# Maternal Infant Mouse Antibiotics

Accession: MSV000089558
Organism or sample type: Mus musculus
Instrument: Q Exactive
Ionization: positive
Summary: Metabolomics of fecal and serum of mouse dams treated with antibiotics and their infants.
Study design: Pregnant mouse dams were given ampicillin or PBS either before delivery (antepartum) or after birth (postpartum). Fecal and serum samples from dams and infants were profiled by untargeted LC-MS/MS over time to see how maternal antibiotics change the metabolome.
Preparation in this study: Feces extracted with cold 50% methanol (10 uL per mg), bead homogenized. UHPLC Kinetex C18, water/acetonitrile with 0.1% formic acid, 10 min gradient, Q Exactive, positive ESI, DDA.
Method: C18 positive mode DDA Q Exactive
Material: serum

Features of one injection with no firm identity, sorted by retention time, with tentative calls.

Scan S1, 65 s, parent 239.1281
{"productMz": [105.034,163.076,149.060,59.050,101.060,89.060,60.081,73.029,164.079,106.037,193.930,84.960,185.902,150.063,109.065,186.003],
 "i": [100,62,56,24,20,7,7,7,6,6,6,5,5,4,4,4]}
C13H19O4+; most likely C13H18O4 as [M+H]+. No structure assigned.
Peaks: 59.050 = C3H7O+ (C10H12O3 lost) | 73.029 = C3H5O2+ (C10H14O2 lost) | 89.060 = C4H9O2+ (C9H10O2 lost) | 101.060 = C5H9O2+ (C8H10O2 lost) | 105.034 = C7H5O+ (C6H14O3 lost) | 109.065 = C7H9O+ (C6H10O3 lost) | 149.060 = C9H9O2+ (C4H10O2 lost) | 163.076 = C10H11O2+ (C3H8O2 lost)

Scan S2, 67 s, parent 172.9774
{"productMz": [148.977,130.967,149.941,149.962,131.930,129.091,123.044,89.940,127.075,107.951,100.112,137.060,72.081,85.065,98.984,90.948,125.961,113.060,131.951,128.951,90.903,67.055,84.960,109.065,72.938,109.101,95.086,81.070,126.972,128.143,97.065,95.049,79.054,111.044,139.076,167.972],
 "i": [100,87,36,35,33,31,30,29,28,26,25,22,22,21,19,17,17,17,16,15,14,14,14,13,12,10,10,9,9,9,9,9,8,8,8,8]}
Likely inorganic or metal-containing ion.

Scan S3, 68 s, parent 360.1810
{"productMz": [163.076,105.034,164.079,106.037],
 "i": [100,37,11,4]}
[M+NH4]+ of C20H22O5; best candidate, uncertain: Di(propylene glycol) dibenzoate, CC(COCC(C)OC(=O)c1ccccc1)OC(=O)c1ccccc1. Class: Benzene and substituted derivatives.
Peaks: 105.034 = C7H5O+ | 163.076 = C10H11O2+ (C10H15NO3 lost)
Chance of each structure for C20H22O5 [M+NH4]+: Di(propylene glycol) dibenzoate, CC(COCC(C)OC(=O)c1ccccc1)OC(=O)c1ccccc1 63% | 2-(2-benzoyloxypropoxy)propyl benzoate, CC(COC(=O)c1ccccc1)OCC(C)OC(=O)c1ccccc1 14% | 2-(1-benzoyloxypropan-2-yloxy)propyl benzoate, CC(COC(=O)c1ccccc1)OC(C)COC(=O)c1ccccc1 6% | 3-(3-benzoyloxypropoxy)propyl benzoate, O=C(OCCCOCCCOC(=O)c1ccccc1)c1ccccc1 4% | other 13%

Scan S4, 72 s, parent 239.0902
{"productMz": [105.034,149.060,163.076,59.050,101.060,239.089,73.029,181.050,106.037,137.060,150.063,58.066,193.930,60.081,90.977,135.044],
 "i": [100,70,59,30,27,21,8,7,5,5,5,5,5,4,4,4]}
Composition C15H12NO2+; not identified further. What was isolated is the M+1 isotope of that ion.

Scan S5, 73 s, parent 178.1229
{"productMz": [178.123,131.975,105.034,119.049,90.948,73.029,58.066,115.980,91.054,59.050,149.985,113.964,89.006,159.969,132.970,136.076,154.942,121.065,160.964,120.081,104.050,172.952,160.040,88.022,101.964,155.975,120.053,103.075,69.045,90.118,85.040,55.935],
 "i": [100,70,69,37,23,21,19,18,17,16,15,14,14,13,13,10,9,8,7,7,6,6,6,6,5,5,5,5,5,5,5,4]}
Ion formula probably C11H16NO+.

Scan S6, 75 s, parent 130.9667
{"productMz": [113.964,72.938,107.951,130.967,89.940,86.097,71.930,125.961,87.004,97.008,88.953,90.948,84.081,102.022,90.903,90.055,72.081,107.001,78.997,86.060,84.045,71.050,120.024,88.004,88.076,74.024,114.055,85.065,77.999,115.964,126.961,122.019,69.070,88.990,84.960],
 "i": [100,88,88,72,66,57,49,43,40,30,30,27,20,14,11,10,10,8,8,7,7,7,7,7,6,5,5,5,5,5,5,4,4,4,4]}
Likely iron adduct ion: FeC2H5NO2+.

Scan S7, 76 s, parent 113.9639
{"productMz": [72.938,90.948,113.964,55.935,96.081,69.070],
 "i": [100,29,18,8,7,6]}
Likely iron adduct ion: FeC2H4NO+.

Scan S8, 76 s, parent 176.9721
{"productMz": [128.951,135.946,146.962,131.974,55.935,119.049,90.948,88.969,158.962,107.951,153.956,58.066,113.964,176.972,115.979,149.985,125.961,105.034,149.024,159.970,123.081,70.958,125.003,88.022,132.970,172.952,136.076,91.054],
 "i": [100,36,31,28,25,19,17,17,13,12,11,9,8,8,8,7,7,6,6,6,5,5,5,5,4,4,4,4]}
Likely inorganic or metal-containing ion.

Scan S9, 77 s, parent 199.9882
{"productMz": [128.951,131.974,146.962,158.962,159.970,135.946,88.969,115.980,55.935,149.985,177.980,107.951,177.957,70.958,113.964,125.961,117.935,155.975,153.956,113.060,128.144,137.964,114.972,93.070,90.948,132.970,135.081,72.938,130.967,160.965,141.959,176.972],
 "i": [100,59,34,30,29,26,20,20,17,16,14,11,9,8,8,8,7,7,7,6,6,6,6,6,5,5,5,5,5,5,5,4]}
Likely inorganic or metal-containing ion.

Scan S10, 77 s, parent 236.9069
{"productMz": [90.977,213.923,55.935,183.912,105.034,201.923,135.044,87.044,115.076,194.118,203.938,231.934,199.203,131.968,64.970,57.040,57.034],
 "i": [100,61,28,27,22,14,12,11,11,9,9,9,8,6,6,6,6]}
Likely inorganic or metal-containing ion.

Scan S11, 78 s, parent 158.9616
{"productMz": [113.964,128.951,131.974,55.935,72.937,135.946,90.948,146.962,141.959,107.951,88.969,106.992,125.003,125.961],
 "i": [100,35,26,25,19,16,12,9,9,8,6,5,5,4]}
Likely inorganic or metal-containing ion.

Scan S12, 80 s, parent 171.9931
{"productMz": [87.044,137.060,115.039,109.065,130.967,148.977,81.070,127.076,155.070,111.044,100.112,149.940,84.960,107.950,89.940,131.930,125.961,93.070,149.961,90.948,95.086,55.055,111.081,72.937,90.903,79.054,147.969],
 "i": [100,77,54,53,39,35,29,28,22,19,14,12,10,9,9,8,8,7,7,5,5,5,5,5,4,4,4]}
Likely iron adduct ion: FeC4H8N2O2+. A better scan would help confirm this.

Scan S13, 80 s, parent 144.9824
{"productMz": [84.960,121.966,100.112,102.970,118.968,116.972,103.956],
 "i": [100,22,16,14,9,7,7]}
Likely inorganic or metal-containing ion.

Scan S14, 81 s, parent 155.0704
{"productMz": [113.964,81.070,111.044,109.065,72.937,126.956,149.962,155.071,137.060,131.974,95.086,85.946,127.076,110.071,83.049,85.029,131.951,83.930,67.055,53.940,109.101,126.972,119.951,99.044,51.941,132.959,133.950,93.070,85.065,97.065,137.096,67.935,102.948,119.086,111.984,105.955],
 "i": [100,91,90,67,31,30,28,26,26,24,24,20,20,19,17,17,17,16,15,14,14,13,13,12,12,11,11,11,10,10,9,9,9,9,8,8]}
Composition C8H11O3+; not identified further. A better scan would help confirm this.
Peaks: 67.055 = C5H7+ (C3H4O3 lost) | 81.070 = C6H9+ (C2H2O3 lost) | 83.049 = C5H7O+ (C3H4O2 lost) | 85.029 = C4H5O2+ (C4H6O lost) | 85.065 = C5H9O+ (C3H2O2 lost) | 93.070 = C7H9+ (CH2O3 lost) | 97.065 = C6H9O+ (C2H2O2 lost) | 99.044 = C5H7O2+ (C3H4O lost) | 109.065 = C7H9O+ (CH2O2 lost) | 111.044 = C6H7O2+ (C2H4O lost) | 127.076 = C7H11O2+ (CO lost) | 137.060 = C8H9O2+ (H2O lost) | 155.071 = precursor

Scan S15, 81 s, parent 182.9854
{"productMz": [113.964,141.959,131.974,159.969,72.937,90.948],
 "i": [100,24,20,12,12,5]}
Likely inorganic or metal-containing ion.

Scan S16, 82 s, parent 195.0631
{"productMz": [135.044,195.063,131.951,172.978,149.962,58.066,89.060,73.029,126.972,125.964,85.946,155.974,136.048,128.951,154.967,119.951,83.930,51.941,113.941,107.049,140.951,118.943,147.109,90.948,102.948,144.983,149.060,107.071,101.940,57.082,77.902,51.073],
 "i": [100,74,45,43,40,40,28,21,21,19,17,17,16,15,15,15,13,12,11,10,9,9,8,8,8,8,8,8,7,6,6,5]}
Ion formula probably C8H12NaO4+.
